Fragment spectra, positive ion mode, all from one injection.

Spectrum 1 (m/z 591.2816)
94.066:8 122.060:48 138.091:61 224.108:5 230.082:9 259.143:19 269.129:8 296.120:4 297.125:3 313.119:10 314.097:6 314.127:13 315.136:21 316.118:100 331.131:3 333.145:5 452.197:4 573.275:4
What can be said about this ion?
Small ions: 138.091 C8H12NO+, 122.060 C7H8NO+, 94.066 C6H8N+. Eluted at 410 s.

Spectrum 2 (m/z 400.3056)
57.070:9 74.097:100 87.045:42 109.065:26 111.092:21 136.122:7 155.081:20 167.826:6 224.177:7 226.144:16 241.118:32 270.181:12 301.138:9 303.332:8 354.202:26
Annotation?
Tentative composition C22H42NO5+. Confidence 0.80. Eluted at 457 s.
Assigned peaks: m/z 57.070 C4H9+; m/z 74.097 C4H12N+; m/z 87.045 C4H7O2+; m/z 109.065 C7H9O+; m/z 226.144 C12H20NO3+

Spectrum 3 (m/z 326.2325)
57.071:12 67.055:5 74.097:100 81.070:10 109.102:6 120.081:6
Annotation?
The ion is C18H32NO4+. Confidence 1.00. Eluted at 425 s.
Ranked candidates for C18H28O4 [M+NH4]+: 0.30 5-O-Methylembelin, CCCCCCCCCCCC1=C(O)C(=O)C=C(OC)C1=O; 0.70 not listed
Assigned peaks: m/z 57.071 C4H9+; m/z 67.055 C5H7+; m/z 74.097 C4H12N+; m/z 81.070 C6H9+; m/z 109.102 C8H13+; m/z 120.081 C8H10N+

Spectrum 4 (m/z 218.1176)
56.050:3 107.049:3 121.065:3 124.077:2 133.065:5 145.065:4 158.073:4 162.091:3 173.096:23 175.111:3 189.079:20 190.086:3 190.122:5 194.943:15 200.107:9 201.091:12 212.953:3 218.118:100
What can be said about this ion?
Likely formula C13H15NO2 ([M+H]+, ion C13H16NO2+). Confidence 0.79. Eluted at 404 s.
Assigned peaks: m/z 56.050 C3H6N+; m/z 107.049 C7H7O+; m/z 121.065 C8H9O+ (loss of C5H7NO); m/z 124.077 C7H10NO+ (loss of C6H6O); m/z 133.065 C9H9O+ (loss of C4H7NO); m/z 145.065 C10H9O+ (loss of C3H7NO); m/z 158.073 C11H10O+•; m/z 162.091 C10H12NO+ (loss of C3H4O); m/z 173.096 C12H13O+ (loss of CH3NO); m/z 189.079 C11H11NO2+•; m/z 190.086 C11H12NO2+ (loss of C2H4); m/z 200.107 C13H14NO+ (loss of H2O); m/z 201.091 C13H13O2+ (loss of NH3); m/z 218.118 C13H16NO2+ (precursor)

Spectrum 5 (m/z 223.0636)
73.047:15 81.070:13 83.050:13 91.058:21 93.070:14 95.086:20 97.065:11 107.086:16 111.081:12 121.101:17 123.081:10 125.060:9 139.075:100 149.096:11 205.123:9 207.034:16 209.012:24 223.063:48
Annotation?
Small ions: 111.081 C7H11O+, 107.086 C8H11+, 97.065 C6H9O+, 95.086 C7H11+, 93.070 C7H9+, 83.050 C5H7O+, 81.070 C6H9+. Eluted at 448 s.

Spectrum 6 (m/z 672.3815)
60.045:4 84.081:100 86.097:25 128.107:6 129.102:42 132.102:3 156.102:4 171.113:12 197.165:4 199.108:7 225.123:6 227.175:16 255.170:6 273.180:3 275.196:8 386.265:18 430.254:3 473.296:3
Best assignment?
Small ions: 171.113 C8H15N2O2+, 129.102 C6H13N2O+, 128.107 C7H14NO+, 86.097 C5H12N+, 84.081 C5H10N+. Possible markers: 86.097 (leucine or isoleucine immonium), 84.081 (lysine or pipecolate immonium). Formula candidates: C31H54N5O11+ (score 0.18, explains 95%). Eluted at 453 s.

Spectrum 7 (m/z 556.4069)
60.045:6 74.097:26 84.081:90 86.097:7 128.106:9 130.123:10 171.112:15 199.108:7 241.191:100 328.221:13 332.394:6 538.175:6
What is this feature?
Small ions: 130.123 C7H16NO+, 86.097 C5H12N+, 84.081 C5H10N+, 74.097 C4H12N+, 60.045 C2H6NO+. Possible markers: 84.081 (lysine or pipecolate immonium). Eluted at 442 s.

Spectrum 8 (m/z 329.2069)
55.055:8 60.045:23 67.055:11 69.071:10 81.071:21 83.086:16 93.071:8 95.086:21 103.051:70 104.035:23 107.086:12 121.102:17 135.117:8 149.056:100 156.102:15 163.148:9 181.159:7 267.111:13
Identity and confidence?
Small ions: 163.148 C12H19+, 156.102 C8H14NO2+, 135.117 C10H15+, 121.102 C9H13+, 107.086 C8H11+, 104.035 C3H6NO3+, 103.051 C3H7N2O2+, 95.086 C7H11+. Eluted at 417 s.

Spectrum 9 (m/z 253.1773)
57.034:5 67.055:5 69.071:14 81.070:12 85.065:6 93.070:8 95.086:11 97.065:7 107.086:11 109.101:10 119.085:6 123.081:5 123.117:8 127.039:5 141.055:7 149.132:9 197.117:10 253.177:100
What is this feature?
Small ions: 85.065 C5H9O+, 69.071 C5H9+, 57.034 C3H5O+. Formula candidates: C13H26NaO3+ (score 0.17, explains 85%). Eluted at 430 s.

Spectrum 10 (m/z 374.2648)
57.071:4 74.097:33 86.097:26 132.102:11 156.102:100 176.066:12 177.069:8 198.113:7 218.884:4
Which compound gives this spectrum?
Small ions: 156.102 C8H14NO2+, 132.102 C6H14NO2+, 86.097 C5H12N+, 74.097 C4H12N+. Possible markers: 86.097 (leucine or isoleucine immonium). Formula candidates: C18H36N3O5+ (score 0.44, explains 72%). Eluted at 436 s.

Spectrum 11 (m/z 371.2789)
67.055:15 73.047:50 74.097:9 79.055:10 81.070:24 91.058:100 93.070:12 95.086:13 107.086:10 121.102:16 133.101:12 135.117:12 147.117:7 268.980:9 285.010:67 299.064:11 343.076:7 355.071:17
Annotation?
Reads as siloxane background ion. Confidence 0.95. Eluted at 432 s.

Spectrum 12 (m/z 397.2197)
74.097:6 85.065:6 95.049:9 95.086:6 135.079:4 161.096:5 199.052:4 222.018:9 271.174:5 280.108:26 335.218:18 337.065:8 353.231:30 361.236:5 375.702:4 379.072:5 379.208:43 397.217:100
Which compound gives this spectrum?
Neutral losses: CO2 to 353.231. Small ions: 95.086 C7H11+, 95.049 C6H7O+, 85.065 C5H9O+, 74.097 C4H12N+. Eluted at 431 s.

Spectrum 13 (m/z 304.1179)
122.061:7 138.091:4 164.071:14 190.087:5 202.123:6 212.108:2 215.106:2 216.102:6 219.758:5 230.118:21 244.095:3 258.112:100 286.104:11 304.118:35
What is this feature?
Likely formula C16H17NO5 ([M+H]+, ion C16H18NO5+). Eluted at 410 s.

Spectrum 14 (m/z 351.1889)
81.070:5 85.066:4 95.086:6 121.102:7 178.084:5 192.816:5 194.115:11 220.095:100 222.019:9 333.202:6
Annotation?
Tentative composition C16H28N2NaO5+. Confidence 0.51. Eluted at 450 s.
Assigned peaks: m/z 81.070 C6H9+; m/z 85.066 C5H9O+; m/z 95.086 C7H11+; m/z 121.102 C9H13+; m/z 178.084 C8H13NNaO2+; m/z 194.115 C9H17NNaO2+; m/z 220.095 C10H15NNaO3+

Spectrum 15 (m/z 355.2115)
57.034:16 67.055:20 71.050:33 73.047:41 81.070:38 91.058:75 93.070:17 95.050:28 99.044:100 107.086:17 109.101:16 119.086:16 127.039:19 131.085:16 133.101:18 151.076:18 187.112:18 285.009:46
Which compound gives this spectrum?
Likely formula C19H30O6 ([M+H]+, ion C19H31O6+). Confidence 0.84. Eluted at 404 s.
Assigned peaks: m/z 57.034 C3H5O+; m/z 67.055 C5H7+; m/z 71.050 C4H7O+; m/z 81.070 C6H9+; m/z 93.070 C7H9+; m/z 95.050 C6H7O+; m/z 99.044 C5H7O2+; m/z 107.086 C8H11+; m/z 109.101 C8H13+; m/z 119.086 C9H11+; m/z 127.039 C6H7O3+; m/z 131.085 C10H11+; m/z 133.101 C10H13+; m/z 151.076 C9H11O2+; m/z 187.112 C13H15O+

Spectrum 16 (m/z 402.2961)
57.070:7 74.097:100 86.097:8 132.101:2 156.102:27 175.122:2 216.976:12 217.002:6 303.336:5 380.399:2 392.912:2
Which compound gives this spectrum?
Small ions: 156.102 C8H14NO2+, 86.097 C5H12N+, 74.097 C4H12N+, 57.070 C4H9+. Formula candidates: C20H40N3O5+ (score 0.17, explains 59%). Eluted at 453 s.

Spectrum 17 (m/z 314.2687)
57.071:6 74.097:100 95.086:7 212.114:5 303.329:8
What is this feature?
Likely formula C18H35NO3 ([M+H]+, ion C18H36NO3+). Confidence 0.80. Eluted at 446 s.
Assigned peaks: m/z 57.071 C4H9+; m/z 74.097 C4H12N+; m/z 95.086 C7H11+

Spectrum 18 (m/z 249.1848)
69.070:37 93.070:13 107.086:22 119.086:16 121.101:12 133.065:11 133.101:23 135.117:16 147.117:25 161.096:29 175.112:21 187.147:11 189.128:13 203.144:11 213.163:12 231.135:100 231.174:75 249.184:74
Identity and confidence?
The ion is C16H25O2+. Confidence 1.00. Eluted at 429 s.
Assigned peaks: m/z 69.070 C5H9+; m/z 93.070 C7H9+; m/z 107.086 C8H11+; m/z 119.086 C9H11+; m/z 121.101 C9H13+; m/z 133.065 C9H9O+; m/z 133.101 C10H13+; m/z 135.117 C10H15+; m/z 147.117 C11H15+; m/z 161.096 C11H13O+ (loss of C5H12O); m/z 175.112 C12H15O+ (loss of C4H10O); m/z 189.128 C13H17O+ (loss of C3H8O); m/z 203.144 C14H19O+ (loss of C2H6O); m/z 231.174 C16H23O+ (loss of H2O); m/z 249.184 C16H25O2+ (precursor)

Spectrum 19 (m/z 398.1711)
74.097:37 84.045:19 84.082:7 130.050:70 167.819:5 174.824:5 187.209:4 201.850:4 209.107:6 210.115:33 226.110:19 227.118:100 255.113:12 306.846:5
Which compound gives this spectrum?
Small ions: 130.050 C5H8NO3+, 84.045 C4H6NO+, 74.097 C4H12N+. Possible markers: 84.045 (glutamate or glutamine fragment). Eluted at 449 s.

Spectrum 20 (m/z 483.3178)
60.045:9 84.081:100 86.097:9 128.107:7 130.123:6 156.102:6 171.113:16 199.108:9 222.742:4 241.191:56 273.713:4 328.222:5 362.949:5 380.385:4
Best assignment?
Small ions: 171.113 C8H15N2O2+, 156.102 C8H14NO2+, 130.123 C7H16NO+, 128.107 C7H14NO+, 86.097 C5H12N+, 84.081 C5H10N+. Possible markers: 84.081 (lysine or pipecolate immonium). Formula candidates: C24H43N4O6+ (score 0.30, explains 72%). Eluted at 443 s.

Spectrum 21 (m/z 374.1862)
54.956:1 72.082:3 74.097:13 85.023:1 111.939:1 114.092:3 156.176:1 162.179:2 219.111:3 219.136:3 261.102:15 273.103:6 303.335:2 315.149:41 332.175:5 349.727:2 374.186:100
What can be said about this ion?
Likely formula C23H23N3O2 ([M+H]+, ion C23H24N3O2+). Eluted at 420 s.

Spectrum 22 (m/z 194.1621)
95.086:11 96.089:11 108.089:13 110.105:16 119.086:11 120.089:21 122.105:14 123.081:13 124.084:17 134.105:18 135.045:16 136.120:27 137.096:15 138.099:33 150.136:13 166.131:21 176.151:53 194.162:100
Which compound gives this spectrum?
The ion is C13H21O+. What was isolated is the M+1 isotope of that ion. Eluted at 462 s.

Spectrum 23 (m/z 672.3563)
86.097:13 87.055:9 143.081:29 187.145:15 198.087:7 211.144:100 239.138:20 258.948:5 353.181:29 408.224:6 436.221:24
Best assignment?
Small ions: 87.055 C3H7N2O+, 86.097 C5H12N+. Eluted at 423 s.

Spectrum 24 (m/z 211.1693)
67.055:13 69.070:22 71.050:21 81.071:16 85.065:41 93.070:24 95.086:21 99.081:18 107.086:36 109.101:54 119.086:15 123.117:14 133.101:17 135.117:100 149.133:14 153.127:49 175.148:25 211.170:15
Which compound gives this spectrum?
Likely formula C13H22O2 ([M+H]+, ion C13H23O2+). Confidence 0.81. Eluted at 419 s.
Assigned peaks: m/z 67.055 C5H7+; m/z 69.070 C5H9+; m/z 71.050 C4H7O+; m/z 81.071 C6H9+; m/z 85.065 C5H9O+; m/z 93.070 C7H9+; m/z 95.086 C7H11+; m/z 99.081 C6H11O+; m/z 107.086 C8H11+; m/z 109.101 C8H13+; m/z 123.117 C9H15+ (loss of C4H8O2); m/z 133.101 C10H13+ (loss of C3H10O2); m/z 135.117 C10H15+ (loss of C3H8O2); m/z 149.133 C11H17+ (loss of C2H6O2); m/z 153.127 C10H17O+ (loss of C3H6O); m/z 175.148 C13H19+ (loss of 2 H2O); m/z 211.170 C13H23O2+ (precursor)

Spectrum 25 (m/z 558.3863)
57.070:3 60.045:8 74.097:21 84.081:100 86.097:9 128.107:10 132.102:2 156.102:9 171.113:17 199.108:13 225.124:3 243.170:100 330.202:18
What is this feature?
Small ions: 171.113 C8H15N2O2+, 156.102 C8H14NO2+, 128.107 C7H14NO+, 86.097 C5H12N+, 84.081 C5H10N+, 74.097 C4H12N+, 60.045 C2H6NO+. Possible markers: 84.081 (lysine or pipecolate immonium). Formula candidates: C27H52N5O7+ (score 0.21, explains 88%). Eluted at 407 s.

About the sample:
Source: Nostoc punctiforme PCC 73102
MS platform: Q Exactive HF
Study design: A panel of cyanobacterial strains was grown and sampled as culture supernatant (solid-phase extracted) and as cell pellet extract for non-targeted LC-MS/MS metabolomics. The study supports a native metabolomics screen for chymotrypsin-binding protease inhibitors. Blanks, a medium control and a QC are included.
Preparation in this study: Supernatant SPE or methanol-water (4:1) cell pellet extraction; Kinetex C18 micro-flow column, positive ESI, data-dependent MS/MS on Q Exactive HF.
Sample metadata: method: C18 reverse phase, positive ESI, Q Exactive HF; material: culture supernatant (SPE); extract: solid-phase extraction of supernatant
Project: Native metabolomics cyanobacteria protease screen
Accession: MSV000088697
